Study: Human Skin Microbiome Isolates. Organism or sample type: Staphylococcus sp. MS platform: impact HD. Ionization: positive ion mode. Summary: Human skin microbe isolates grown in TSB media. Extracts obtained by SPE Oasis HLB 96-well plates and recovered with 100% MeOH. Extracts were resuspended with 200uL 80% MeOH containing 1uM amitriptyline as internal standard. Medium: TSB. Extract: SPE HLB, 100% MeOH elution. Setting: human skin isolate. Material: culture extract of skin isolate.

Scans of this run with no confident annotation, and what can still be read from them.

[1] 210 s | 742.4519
441.302/10000|211.128/9961 C7H19N2O5+|183.131/7886|155.061/4915 C10H7N2+|324.219/4666 C19H26N5+|742.452/4526 C38H60N7O8+ (precursor)|625.371/3750 C33H49N6O6+|512.284/3496|231.156/3408 C8H19N6O2+|484.289/3022 C21H38N7O6+|399.197/3015 C27H27O3+|442.305/2986|302.140/2676|284.128/2625 C17H18NO3+|597.375/2081 C32H49N6O5+|127.064/1870|626.374/1825|371.202/1709|245.115/1488 C11H13N6O+|212.131/1381|217.118/1282 C9H17N2O4+|513.287/1248
Best ion formula, uncertain: C38H60N7O8+. The call may need more than this one scan.
Chance of each structure for C38H59N7O8 [M+H]+: CCC(C)C(NC(=O)C(NC(=O)C1CCCN1C(=O)C(Cc1ccccc1)NC(=O)C1CCCN1C(=O)CN)C(C)CC)C(=O)NC(C(=O)O)C(C)C: 13% | CCC(C)C(NC(=O)C1CCCN1C(=O)C(Cc1ccccc1)NC(=O)C1CCCN1C(=O)CN)C(=O)NC(CC(C)C)C(=O)NC(C(=O)O)C(C)C: 7% | other: 80%

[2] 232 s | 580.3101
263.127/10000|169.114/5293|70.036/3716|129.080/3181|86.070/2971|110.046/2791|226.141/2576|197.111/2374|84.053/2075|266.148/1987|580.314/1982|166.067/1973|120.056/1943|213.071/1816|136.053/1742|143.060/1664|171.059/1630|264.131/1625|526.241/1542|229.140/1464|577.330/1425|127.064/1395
Fragments with one fitting formula: 143.060 C9H7N2+. No confident formula. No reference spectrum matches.

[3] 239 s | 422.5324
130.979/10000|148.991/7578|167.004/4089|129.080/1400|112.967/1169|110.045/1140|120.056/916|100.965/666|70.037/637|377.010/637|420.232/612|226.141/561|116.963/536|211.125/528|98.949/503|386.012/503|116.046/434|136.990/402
Likely inorganic or metal-containing ion.

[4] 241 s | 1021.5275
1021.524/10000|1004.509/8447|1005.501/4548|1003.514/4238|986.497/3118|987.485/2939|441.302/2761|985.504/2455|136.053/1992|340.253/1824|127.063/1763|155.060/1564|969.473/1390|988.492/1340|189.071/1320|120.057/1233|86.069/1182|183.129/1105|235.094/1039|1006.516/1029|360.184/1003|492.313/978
Mass differences fit H2O to 1003.514, 2 H2O to 985.504. No confident formula. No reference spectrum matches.

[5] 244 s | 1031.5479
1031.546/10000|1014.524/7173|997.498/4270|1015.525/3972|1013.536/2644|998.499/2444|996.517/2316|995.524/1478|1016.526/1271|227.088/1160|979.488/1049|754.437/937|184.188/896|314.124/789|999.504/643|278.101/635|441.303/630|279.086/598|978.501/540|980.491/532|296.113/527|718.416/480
Mass differences fit H2O to 1013.536, 2 H2O to 995.524. No confident formula. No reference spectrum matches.

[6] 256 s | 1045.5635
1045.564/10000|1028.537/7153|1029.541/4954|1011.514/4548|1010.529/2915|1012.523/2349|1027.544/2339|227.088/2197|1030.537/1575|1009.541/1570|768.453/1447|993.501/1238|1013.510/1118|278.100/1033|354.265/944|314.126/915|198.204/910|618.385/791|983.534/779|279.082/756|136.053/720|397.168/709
Mass differences fit NH3 to 1028.537, 2 H2O to 1009.541. No confident formula. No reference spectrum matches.

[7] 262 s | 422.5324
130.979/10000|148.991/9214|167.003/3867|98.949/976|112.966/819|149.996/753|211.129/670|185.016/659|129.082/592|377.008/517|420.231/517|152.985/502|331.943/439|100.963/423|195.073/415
Likely inorganic or metal-containing ion.

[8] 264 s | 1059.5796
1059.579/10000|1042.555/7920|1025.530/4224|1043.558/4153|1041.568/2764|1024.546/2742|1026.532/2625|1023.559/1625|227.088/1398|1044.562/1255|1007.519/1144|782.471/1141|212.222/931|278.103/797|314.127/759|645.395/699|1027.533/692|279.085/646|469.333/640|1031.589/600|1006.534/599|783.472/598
Mass differences fit H2O to 1041.568, 2 H2O to 1023.559. No confident formula. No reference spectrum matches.

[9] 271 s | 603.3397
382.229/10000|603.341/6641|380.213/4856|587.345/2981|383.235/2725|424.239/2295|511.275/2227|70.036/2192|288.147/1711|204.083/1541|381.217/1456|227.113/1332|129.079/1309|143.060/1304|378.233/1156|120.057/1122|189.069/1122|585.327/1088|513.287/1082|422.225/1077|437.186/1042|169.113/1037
Mass differences fit H2O to 585.327. Fragments with one fitting formula: 143.060 C9H7N2+. No confident formula. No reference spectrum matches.

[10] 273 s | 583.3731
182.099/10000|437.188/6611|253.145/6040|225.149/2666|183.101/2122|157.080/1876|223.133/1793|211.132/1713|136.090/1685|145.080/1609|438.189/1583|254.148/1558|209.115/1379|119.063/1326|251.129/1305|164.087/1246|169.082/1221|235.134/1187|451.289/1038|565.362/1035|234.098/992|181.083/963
Mass differences fit H2O to 565.362. No confident formula. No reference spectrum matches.

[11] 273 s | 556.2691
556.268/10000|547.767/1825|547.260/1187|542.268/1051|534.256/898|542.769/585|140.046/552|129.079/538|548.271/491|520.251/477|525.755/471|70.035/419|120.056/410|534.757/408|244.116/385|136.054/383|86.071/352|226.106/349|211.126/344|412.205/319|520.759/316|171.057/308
Fragments with one fitting formula: 140.046 C5H6N3O2+, 86.071 C3H8N3+. No confident formula. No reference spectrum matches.

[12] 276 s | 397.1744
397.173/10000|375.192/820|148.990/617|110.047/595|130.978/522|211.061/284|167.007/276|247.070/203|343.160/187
Best ion formula, uncertain: C20H26N2NaO5+. A better scan would help confirm this.

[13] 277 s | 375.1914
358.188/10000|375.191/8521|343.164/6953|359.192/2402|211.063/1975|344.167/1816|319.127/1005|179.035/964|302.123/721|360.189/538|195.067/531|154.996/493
Best ion formula, uncertain: C20H27N2O5+. Another ion of the same compound would help confirm this.

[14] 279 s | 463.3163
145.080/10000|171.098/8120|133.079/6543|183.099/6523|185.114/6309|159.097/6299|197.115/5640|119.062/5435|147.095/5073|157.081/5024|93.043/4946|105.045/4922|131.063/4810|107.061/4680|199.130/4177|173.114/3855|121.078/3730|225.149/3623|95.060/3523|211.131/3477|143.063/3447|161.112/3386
Fragments with one fitting formula: 107.061 C6H7N2+, 105.045 C6H5N2+. No confident formula. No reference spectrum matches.

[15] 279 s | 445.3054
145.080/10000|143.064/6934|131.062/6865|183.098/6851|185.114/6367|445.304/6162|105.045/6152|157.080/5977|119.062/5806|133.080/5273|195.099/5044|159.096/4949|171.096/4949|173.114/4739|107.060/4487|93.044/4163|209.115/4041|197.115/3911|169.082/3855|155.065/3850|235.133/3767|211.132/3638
Fragments with one fitting formula: 107.060 C6H7N2+, 105.045 C6H5N2+. No confident formula. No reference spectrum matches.
